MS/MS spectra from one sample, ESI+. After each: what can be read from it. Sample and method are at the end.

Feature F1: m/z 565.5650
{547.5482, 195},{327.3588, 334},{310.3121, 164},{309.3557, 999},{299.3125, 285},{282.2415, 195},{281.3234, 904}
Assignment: Composition C36H73N2O2+; not identified further. This scan alone may not settle the call. Some main peaks are unassigned, so the spectrum may be mixed. It comes off at 22.8 min.

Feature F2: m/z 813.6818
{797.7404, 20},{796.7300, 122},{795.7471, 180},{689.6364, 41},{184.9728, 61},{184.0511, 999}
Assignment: Tentative composition C47H94N2O6P+. This scan alone may not settle the call. It comes off at 22.8 min.

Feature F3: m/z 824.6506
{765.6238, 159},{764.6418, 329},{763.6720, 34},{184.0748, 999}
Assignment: Ion C48H91NO7P+, likely [M+H]+ of C48H90NO7P; structure open. It comes off at 22.8 min.
Peak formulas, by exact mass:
  184.0748 = C12H10NO+

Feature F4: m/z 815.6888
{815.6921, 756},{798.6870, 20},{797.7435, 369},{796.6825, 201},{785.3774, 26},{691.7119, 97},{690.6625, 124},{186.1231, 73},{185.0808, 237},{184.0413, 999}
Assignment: Tentative composition C47H94N2O6P+. What was isolated is the M+2 isotope of that ion. It comes off at 22.8 min.

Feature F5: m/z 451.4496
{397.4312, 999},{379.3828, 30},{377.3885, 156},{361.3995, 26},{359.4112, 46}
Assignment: Tentative composition C30H59O2+. This ion alone may not settle the call. Some main peaks are unassigned, so the spectrum may be mixed. It comes off at 23.0 min.

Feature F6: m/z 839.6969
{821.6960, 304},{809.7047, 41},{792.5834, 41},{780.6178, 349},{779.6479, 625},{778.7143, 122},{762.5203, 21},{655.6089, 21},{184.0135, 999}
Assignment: Tentative composition C49H96N2O6P+. This scan alone may not settle the call. It comes off at 23.2 min.

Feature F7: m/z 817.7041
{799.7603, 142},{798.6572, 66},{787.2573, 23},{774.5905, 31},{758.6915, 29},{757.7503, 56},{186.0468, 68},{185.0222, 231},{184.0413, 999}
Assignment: Tentative composition C47H96N2O6P+. What was isolated is the M+2 isotope of that ion. It comes off at 23.4 min.

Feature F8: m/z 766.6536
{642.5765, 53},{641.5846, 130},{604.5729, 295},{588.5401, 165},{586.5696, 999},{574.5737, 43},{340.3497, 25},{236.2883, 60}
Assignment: Ion C46H88NO7+, likely [M+H-H2O]+ of C46H89NO8; structure open. This scan alone may not settle the call. It comes off at 23.4 min.
Peak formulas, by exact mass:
  641.5846 = C43H77O3+
  586.5696 = C40H74O2+•

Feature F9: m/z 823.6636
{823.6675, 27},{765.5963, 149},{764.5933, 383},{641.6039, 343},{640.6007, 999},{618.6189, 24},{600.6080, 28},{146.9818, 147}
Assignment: Ion C46H93N2NaO6P+, likely [M+Na]+ of C46H93N2O6P; structure open. It comes off at 23.6 min.
Peak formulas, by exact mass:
  823.6675 = precursor
  764.5933 = C43H84NNaO6P+ (C3H9N lost)
  146.9818 = C2H5NaO4P+

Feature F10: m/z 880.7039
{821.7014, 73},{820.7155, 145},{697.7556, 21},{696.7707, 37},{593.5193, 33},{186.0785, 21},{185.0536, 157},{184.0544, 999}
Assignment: Tentative composition C52H97NO7P+. What was isolated is the M+2 isotope of that ion. It comes off at 23.7 min.

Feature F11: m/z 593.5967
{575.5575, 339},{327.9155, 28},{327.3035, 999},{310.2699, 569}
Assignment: Composition C38H77N2O2+; not identified further. This scan alone may not settle the call. It comes off at 23.8 min.

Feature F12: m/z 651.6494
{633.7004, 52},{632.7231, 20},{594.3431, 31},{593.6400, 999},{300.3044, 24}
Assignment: Likely inorganic or metal-containing ion. It comes off at 23.8 min.

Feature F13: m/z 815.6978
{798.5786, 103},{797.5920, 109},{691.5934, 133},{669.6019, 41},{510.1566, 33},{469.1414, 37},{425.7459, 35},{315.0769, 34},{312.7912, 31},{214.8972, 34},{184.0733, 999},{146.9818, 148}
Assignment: Tentative composition C47H96N2O6P+. This scan alone may not settle the call. It comes off at 23.8 min.
Peak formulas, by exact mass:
  184.0733 = C5H15NO4P+

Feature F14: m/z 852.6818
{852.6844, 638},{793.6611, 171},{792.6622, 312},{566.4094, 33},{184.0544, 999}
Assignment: Tentative composition C50H95NO7P+. This scan alone may not settle the call. Some main peaks are unassigned, so the spectrum may be mixed. It comes off at 23.8 min.

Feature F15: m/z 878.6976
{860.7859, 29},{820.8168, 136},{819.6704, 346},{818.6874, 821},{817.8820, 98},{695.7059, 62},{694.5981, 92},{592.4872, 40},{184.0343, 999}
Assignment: Tentative composition C52H97NO7P+. This scan alone may not settle the call. It comes off at 23.9 min.

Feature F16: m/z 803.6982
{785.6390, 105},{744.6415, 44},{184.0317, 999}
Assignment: Tentative composition C46H96N2O6P+. It comes off at 23.9 min.

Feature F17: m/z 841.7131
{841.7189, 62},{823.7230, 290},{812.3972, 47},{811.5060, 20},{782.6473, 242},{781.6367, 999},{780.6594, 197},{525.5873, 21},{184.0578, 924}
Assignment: Tentative composition C49H98N2O6P+. This scan alone may not settle the call. It comes off at 24.0 min.

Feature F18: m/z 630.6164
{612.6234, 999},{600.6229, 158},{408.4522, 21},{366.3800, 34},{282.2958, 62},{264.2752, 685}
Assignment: Composition C42H80NO2+; not identified further. This scan alone may not settle the call. Some main peaks are unassigned, so the spectrum may be mixed. It comes off at 24.3 min.

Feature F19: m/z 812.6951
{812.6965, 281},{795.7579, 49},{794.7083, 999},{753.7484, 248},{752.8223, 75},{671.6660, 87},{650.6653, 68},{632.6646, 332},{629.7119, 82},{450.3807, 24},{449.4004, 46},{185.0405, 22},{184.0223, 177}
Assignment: Tentative composition C48H94NO8+. This scan alone may not settle the call. Some main peaks are unassigned, so the spectrum may be mixed. It comes off at 24.3 min.

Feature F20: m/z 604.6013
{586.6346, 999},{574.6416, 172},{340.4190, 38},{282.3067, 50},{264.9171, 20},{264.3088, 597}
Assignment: Composition C40H78NO2+; not identified further. This scan alone may not settle the call. Some main peaks are unassigned, so the spectrum may be mixed. It comes off at 24.4 min.

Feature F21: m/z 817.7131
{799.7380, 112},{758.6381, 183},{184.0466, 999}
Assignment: Tentative composition C47H98N2O6P+. This scan alone may not settle the call. It comes off at 24.4 min.

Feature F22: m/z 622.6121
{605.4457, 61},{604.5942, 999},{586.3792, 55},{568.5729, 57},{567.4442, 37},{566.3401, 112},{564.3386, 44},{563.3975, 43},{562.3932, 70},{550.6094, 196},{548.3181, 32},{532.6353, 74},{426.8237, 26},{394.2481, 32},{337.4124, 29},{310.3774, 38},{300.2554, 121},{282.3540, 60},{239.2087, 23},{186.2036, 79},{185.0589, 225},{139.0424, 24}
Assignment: Tentative composition C40H80NO3+. It comes off at 24.4 min.

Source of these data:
Source: Homo sapiens
This injection: method: LC-MS positive mode, Orbitrap Velos, CSH column; extract: modified Folch chloroform/methanol; material: plasma
Data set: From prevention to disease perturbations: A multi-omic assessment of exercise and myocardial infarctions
